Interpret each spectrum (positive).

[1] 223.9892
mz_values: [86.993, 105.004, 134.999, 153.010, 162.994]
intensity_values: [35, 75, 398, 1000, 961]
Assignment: Ranked ion formulas (unconfirmed): C4H7N3O4PS+ (64% of fragment height). Energy setting: 60.

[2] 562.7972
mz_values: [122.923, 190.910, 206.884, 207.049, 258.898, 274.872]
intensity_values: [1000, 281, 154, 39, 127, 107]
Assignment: Reads as inorganic or metal-containing ion. Estimated probability 0.80. Energy setting: 30.

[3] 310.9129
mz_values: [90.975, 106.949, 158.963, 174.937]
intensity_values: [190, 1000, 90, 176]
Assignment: Reads as inorganic or metal-containing ion. Estimated probability 0.80. Energy setting: 25.

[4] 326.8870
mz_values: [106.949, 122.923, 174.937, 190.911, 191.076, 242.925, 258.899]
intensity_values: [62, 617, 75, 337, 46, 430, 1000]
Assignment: Reads as inorganic or metal-containing ion. Estimated probability 0.80. Energy setting: 10.

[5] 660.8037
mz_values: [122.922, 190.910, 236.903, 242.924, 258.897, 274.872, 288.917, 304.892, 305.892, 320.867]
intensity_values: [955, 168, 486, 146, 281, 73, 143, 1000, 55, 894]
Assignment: Reads as inorganic or metal-containing ion. Estimated probability 0.80. Energy setting: 25.

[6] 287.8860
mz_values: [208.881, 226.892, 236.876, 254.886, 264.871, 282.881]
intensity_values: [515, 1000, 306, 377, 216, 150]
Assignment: Reads as inorganic or metal-containing ion. Estimated probability 0.80. Energy setting: 30.

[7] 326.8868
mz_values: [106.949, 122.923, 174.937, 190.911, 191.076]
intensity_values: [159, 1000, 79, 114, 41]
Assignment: Reads as inorganic or metal-containing ion. Estimated probability 0.80. Energy setting: 20.

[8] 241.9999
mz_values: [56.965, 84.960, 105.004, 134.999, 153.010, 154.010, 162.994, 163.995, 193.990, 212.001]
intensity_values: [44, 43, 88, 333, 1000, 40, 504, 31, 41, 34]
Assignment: Reads as inorganic or metal-containing ion. A better scan would help confirm this. Estimated probability 0.78. Energy setting: 80.

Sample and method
Source given for the study: Homo sapiens
Study: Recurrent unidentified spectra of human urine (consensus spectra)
